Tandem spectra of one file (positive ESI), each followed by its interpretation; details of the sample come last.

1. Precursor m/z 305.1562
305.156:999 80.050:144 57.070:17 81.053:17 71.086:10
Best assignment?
The ion is C12H26NaO7+. This ion alone may not settle the call. Retention 518 s.

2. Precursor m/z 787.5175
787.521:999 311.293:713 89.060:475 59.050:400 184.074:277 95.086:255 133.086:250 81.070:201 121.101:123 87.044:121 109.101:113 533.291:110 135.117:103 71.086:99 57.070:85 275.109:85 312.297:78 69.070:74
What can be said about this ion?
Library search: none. No confident formula. By mass alone: 135.117 C10H15+, 133.086 C6H13O3+, 121.101 C9H13+, 109.101 C8H13+, 95.086 C7H11+, 89.060 C4H9O2+, 87.044 C4H7O2+, 81.070 C6H9+, 71.086 C5H11+, 69.070 C5H9+, 59.050 C3H7O+, 57.070 C4H9+. Commonly read as 133.086 (polyethylene glycol unit), 89.060 (polyethylene glycol unit), though other structures fit. Retention 530 s.

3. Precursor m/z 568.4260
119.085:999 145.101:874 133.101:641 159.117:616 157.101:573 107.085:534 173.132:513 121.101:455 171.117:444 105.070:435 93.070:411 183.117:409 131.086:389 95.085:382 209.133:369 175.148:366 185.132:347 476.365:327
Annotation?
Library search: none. Formula candidates: C36H59NO2P+ 0.11. By mass alone: 173.132 C13H17+, 171.117 C13H15+, 159.117 C12H15+, 157.101 C12H13+, 145.101 C11H13+, 133.101 C10H13+, 131.086 C10H11+, 121.101 C9H13+, 119.085 C9H11+, 107.085 C8H11+, 105.070 C8H9+, 95.085 C7H11+, 93.070 C7H9+. Retention 534 s.

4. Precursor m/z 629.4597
629.460:999[C33H66NaO9+ precursor] 59.050:174[C3H7O+] 89.060:86 240.269:86 244.119:68 71.086:62[C5H11+] 87.044:57[C4H7O2+] 95.085:41[C7H11+] 81.070:38[C6H9+] 133.086:35 117.091:31[C6H13O2+] 57.071:29[C4H9+] 97.101:28[C7H13+] 227.201:27[C14H27O2+] 121.101:26[C9H13+] 111.117:26[C8H15+] 85.101:25[C6H13+] 107.085:24[C8H11+]
Which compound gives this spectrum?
[M+Na]+ of C33H66O9; a weak lead is CCCCCCCCCCCCCCCCCC(=O)OCCOCCOCCOCCOCCOCCOCCOC or something close to it. This ion alone may not settle the call. Retention 529 s.

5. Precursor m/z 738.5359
171.138:999[C10H19O2+] 255.232:881[C16H31O2+] 227.201:857[C14H27O2+] 199.169:830[C12H23O2+] 357.277:97[C24H37O2+] 59.050:80[C3H7O+] 57.070:75[C4H9+] 95.085:74[C7H11+] 89.060:67[C4H9O2+] 256.235:63 200.173:49 228.205:48 109.101:47[C8H13+] 101.060:45[C5H9O2+] 172.142:43 71.086:41[C5H11+] 165.092:40 81.070:38
Best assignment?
Tentative composition C38H76NO12+. Retention 532 s.

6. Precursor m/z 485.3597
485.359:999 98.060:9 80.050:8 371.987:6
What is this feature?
The ion is C29H50NaO4+. This ion alone may not settle the call. Retention 537 s.

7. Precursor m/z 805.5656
59.050:999[C3H7O+] 89.060:495[C4H9O2+] 805.560:454[C41H82NaO13+ precursor] 117.091:340[C6H13O2+] 87.044:279[C4H7O2+] 133.086:250[C6H13O3+] 81.070:124[C6H9+] 57.034:116[C3H5O+] 227.201:116[C14H27O2+] 109.101:94[C8H13+] 115.075:86[C6H11O2+] 105.070:75[C8H9+] 79.054:74[C6H7+] 121.101:72[C9H13+] 91.054:67[C7H7+] 73.029:61[C3H5O2+] 202.181:60 71.086:60[C5H11+]
Which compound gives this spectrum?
C41H82NaO13+; most likely C41H82O13 as [M+Na]+. No structure assigned. This ion alone may not settle the call. Retention 523 s.

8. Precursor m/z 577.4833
81.070:999[C6H9+] 277.216:862[C18H29O2+] 67.055:749[C5H7+] 95.085:734[C7H11+] 109.101:552[C8H13+] 93.070:540[C7H9+] 121.101:506[C9H13+] 97.101:487[C7H13+] 69.070:487[C5H9+] 83.086:482[C6H11+] 125.096:446[C8H13O+] 135.117:395[C10H15+] 107.086:389[C8H11+] 295.226:358[C18H31O3+] 149.132:328[C11H17+] 189.112:294[C9H17O4+] 265.253:287[C18H33O+] 79.054:286[C6H7+]
What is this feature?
Tentative composition C36H65O5+. Retention 531 s.

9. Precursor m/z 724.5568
337.310:999[C22H41O2+] 89.060:276 101.060:180[C5H9O2+] 59.050:165[C3H7O+] 133.086:147 69.070:103[C5H9+] 338.314:92 83.086:87[C6H11+] 311.294:84[C20H39O2+] 97.101:66[C7H13+] 95.085:51[C7H11+] 117.091:51[C6H13O2+] 227.201:50[C14H27O2+] 81.070:48[C6H9+] 55.055:44[C4H7+] 87.044:40 109.101:39 57.034:38
Annotation?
Tentative composition C38H78NO11+. This ion alone may not settle the call. Retention 513 s.

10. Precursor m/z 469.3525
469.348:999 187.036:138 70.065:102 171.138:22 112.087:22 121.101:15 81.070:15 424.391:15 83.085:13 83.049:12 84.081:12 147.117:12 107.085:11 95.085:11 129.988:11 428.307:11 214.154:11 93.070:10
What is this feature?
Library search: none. No confident formula. By mass alone: 147.117 C11H15+, 121.101 C9H13+, 112.087 C5H10N3+, 107.085 C8H11+, 95.085 C7H11+, 93.070 C7H9+, 84.081 C5H10N+, 83.085 C6H11+, 81.070 C6H9+, 70.065 C4H8N+. Commonly read as 70.065 (proline immonium), though other structures fit. Retention 519 s.

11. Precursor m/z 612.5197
277.216:999[C18H29O2+] 295.226:353[C18H31O3+] 95.085:327[C7H11+] 81.070:313[C6H9+] 67.055:285[C5H7+] 97.101:252[C7H13+] 109.101:247[C8H13+] 125.096:241[C8H13O+] 189.112:238[C9H17O4+] 93.070:221[C7H9+] 151.112:213[C10H15O+] 71.086:210[C5H11+] 135.117:193[C10H15+] 107.086:187[C8H11+] 83.086:183[C6H11+] 69.070:166[C5H9+] 99.080:164[C6H11O+] 161.132:163[C12H17+]
What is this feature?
A weak lead: FA 36:3;O4, C36H66O6, [M+NH4]+. This scan alone may not settle the call. Retention 529 s.

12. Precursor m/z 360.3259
360.325:999[C24H42NO+ precursor] 91.054:372[C7H7+] 268.299:193[C18H38N+] 58.066:123[C3H8N+] 98.060:103[C5H8NO+] 72.081:66[C4H10N+] 95.086:42[C7H11+] 81.070:41[C6H9+] 81.034:33[C5H5O+] 55.055:27[C4H7+] 109.101:27[C8H13+] 83.086:26[C6H11+] 121.101:15 69.070:15 67.055:13 79.054:11 70.065:11 119.086:9
What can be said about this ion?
A weak lead: FA 20:3 amide of pyrrolidine, C24H41NO, [M+H]+. This scan alone may not settle the call. Retention 532 s.

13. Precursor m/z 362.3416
362.342:999[C24H44NO+ precursor] 81.070:110[C6H9+] 57.070:107[C4H9+] 95.085:106[C7H11+] 67.055:88[C5H7+] 69.070:70[C5H9+] 109.101:58[C8H13+] 83.086:52[C6H11+] 55.055:41[C4H7+] 81.034:33[C5H5O+] 74.097:33[C4H12N+] 97.101:32[C7H13+] 121.101:32[C9H13+] 93.070:31[C7H9+] 289.252:27[C20H33O+] 91.054:26[C7H7+] 107.086:26[C8H11+] 123.117:25[C9H15+]
Which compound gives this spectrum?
C24H44NO+; most likely C24H43NO as [M+H]+. No structure assigned. Class: Fatty Acyls. Retention 524 s.

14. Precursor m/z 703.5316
59.050:999[C3H7O+] 357.279:772[C24H37O2+] 81.070:320[C6H9+] 329.245:299 147.116:269[C11H15+] 95.085:263[C7H11+] 135.117:247[C10H15+] 117.091:238[C6H13O2+] 161.133:226[C12H17+] 89.060:215 227.201:207[C14H27O2+] 57.034:195[C3H5O+] 109.101:182[C8H13+] 133.101:178[C10H13+] 71.086:170[C5H11+] 133.086:163 149.132:159[C11H17+] 131.086:152[C10H11+]
Identity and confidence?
Tentative composition C37H76NaO10+. This ion alone may not settle the call. Retention 535 s.

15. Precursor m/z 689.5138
689.519:999[C36H74NaO10+ precursor] 227.201:317[C14H27O2+] 357.279:280[C24H37O2+] 59.050:275[C3H7O+] 95.086:271[C7H11+] 355.263:260[C24H35O2+] 81.070:205[C6H9+] 109.101:185[C8H13+] 121.101:133[C9H13+] 135.117:133[C10H15+] 356.269:130 309.256:122 149.133:114[C11H17+] 358.283:112 67.055:105[C5H7+] 279.232:100[C18H31O2+] 371.367:95[C27H47+] 83.086:90[C6H11+]
What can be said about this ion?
[M+Na]+ of C36H74O10; a weak lead is CCCCCCCCCCCCOCC(C)OCC(C)OCC(C)OCC(C)OCC(C)OCC(C)OCCOCCOCCO or something close to it. Class: Organooxygen compounds. This ion alone may not settle the call. Retention 530 s.

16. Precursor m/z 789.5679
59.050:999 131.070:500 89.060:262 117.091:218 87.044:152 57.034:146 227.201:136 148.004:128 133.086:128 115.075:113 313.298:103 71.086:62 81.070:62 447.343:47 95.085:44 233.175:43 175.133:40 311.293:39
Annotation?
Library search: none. No confident formula. By mass alone: 133.086 C6H13O3+, 131.070 C6H11O3+, 117.091 C6H13O2+, 89.060 C4H9O2+, 87.044 C4H7O2+, 81.070 C6H9+, 71.086 C5H11+, 59.050 C3H7O+, 57.034 C3H5O+. Commonly read as 89.060 (polyethylene glycol unit), though other structures fit. Retention 516 s.

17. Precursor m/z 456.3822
456.384:999[C30H50NO2+ precursor] 180.102:127[C10H14NO2+] 85.028:124[C4H5O2+] 168.102:79[C9H14NO2+] 184.889:43 121.101:35[C9H13+] 109.101:34[C8H13+] 189.164:33[C14H21+] 95.085:33[C7H11+] 134.096:29[C9H12N+] 119.086:28[C9H11+] 122.096:27[C8H12N+] 252.877:27 161.132:24[C12H17+] 135.117:23[C10H15+] 107.086:23[C8H11+] 81.070:21[C6H9+] 60.081:12[C3H10N+]
What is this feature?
Tentative composition C30H50NO2+. Retention 519 s.
Candidates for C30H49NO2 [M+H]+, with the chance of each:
  C=C(C)C1CCC2(C=NO)CCC3(C)C(CCC4C5(C)CCC(O)C(C)(C)C5CCC43C)C12 (0.22)
  C=C(C)C1CCC2(OC=N)CCC3(C)C(CCC4C5(C)CCC(O)C(C)(C)C5CCC43C)C12 (0.13)
  C=C(C)C1CCC2(NC=O)CCC3(C)C(CCC4C5(C)CCC(O)C(C)(C)C5CCC43C)C12 (0.07)
  not listed (0.58)

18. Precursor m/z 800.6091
325.310:999[C21H41O2+] 89.060:235[C4H9O2+] 133.086:138[C6H13O3+] 326.313:85 311.293:47[C20H39O2+] 87.044:37 177.112:34 57.070:22 95.085:19 59.049:17 73.029:17 81.070:17 71.086:16 85.101:14 97.101:14 312.296:13 121.101:13 109.101:13
What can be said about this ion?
C41H86NO13+; most likely C41H82O13 as [M+NH4]+. No structure assigned. Retention 523 s.

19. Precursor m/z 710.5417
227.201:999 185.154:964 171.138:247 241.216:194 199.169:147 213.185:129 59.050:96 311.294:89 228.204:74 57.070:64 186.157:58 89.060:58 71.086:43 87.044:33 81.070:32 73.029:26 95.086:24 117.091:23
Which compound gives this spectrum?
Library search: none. Formula candidates: C37H76NO11+ 0.17. By mass alone: 171.138 C10H19O2+, 89.060 C4H9O2+, 59.050 C3H7O+, 57.070 C4H9+. Retention 525 s.

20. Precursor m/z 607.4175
165.091:999[C10H13O2+] 311.294:806[C20H39O2+] 607.417:776[C33H60NaO8+ precursor] 59.050:406[C3H7O+] 547.396:308[C31H56NaO6+] 487.375:288[C29H52NaO4+] 73.029:183[C3H5O2+] 89.060:153 81.070:130[C6H9+] 95.085:128[C7H11+] 117.091:117[C6H13O2+] 227.200:102[C14H27O2+] 109.101:95[C8H13+] 69.070:93[C5H9+] 57.034:60[C3H5O+] 87.044:56[C4H7O2+] 71.086:54[C5H11+] 67.054:53[C5H7+]
What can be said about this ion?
C33H60NaO8+; most likely C33H60O8 as [M+Na]+. No structure assigned. Retention 525 s.

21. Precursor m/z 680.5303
337.310:999[C22H41O2+] 89.060:224 171.138:216[C10H19O2+] 227.201:207[C14H27O2+] 133.086:121 311.294:120[C20H39O2+] 69.070:103[C5H9+] 338.313:97 59.050:95[C3H7O+] 83.086:90[C6H11+] 97.101:83[C7H13+] 95.085:67[C7H11+] 228.203:58 172.141:46 81.070:45[C6H9+] 101.060:37 109.101:36 71.086:35
Annotation?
C36H74NO10+; most likely C36H70O10 as [M+NH4]+. No structure assigned. Retention 515 s.
Candidates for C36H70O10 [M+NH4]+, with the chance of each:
  CCCCCCCCC=CCCCCCCCCCC(=O)OCCOCCOCCOCCOCCOCCOCCOCCO (in silico) (0.15)
  CC(=CC(=O)OCCOCCOCCOCCOCCOCCOCCOCCO)CCCC(C)CCCC(C)CCCC(C)C (in silico) (0.03)
  not listed (0.82)

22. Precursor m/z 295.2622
95.085:999[C7H11+] 81.070:982[C6H9+] 69.070:948[C5H9+] 97.101:851[C7H13+] 83.086:832[C6H11+] 245.226:828[C18H29+] 109.101:662[C8H13+] 90.977:650 263.237:547[C18H31O+] 67.055:533[C5H7+] 121.101:511[C9H13+] 133.101:503[C10H13+] 147.117:455[C11H15+] 107.086:441[C8H11+] 93.070:420[C7H9+] 55.055:417[C4H7+] 161.132:353[C12H17+] 123.117:337[C9H15+]
What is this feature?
A weak lead: FA 18:1;O methyl ester, C19H36O3, [M+H-H2O]+. Retention 521 s.

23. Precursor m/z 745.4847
745.487:999[C38H74KO11+ precursor] 59.049:589[C3H7O+] 89.060:151 57.034:133[C3H5O+] 227.199:132 133.086:100 87.044:81[C4H7O2+] 442.960:81 109.101:79[C8H13+] 511.555:72 95.085:67[C7H11+] 417.887:65 73.065:63[C4H9O+] 110.894:63 79.054:63[C6H7+] 71.086:62[C5H11+] 71.974:60 151.122:59
Which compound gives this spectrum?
C38H74KO11+; most likely C38H74O11 as [M+K]+. No structure assigned. This ion alone may not settle the call. Retention 538 s.

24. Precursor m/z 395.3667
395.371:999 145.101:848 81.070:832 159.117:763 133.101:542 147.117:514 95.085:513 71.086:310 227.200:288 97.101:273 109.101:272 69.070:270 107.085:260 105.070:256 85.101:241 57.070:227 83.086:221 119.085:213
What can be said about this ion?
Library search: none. Formula candidates: C29H47+ 0.86. If C29H47+: peaks explained: 159.117 C12H15+, 147.117 C11H15+, 145.101 C11H13+, 133.101 C10H13+, 119.085 C9H11+, 109.101 C8H13+, 107.085 C8H11+, 105.070 C8H9+, 97.101 C7H13+, 95.085 C7H11+, 85.101 C6H13+, 83.086 C6H11+, 81.070 C6H9+, 71.086 C5H11+, 69.070 C5H9+, 57.070 C4H9+. Retention 533 s.

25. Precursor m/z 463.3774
311.294:999[C20H39O2+] 312.297:445 139.075:439[C8H11O2+] 89.060:339 127.075:293[C7H11O2+] 57.070:239[C4H9+] 71.086:238[C5H11+] 445.367:186[C29H49O3+] 85.101:178[C6H13+] 463.374:165[C29H51O4+ precursor] 133.086:117 177.091:104[C11H13O2+] 347.331:92[C24H43O+] 69.070:89[C5H9+] 195.122:85 83.086:83[C6H11+] 95.085:81[C7H11+] 97.101:79[C7H13+]
Annotation?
C29H51O4+; most likely C29H50O4 as [M+H]+. No structure assigned. Retention 537 s.

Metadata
Organism: Homo sapiens
Acquired on: Q Exactive
Study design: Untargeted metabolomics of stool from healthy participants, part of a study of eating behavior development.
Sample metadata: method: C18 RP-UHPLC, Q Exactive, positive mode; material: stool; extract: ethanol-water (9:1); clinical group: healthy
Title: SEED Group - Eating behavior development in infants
Keywords: Metabolomics
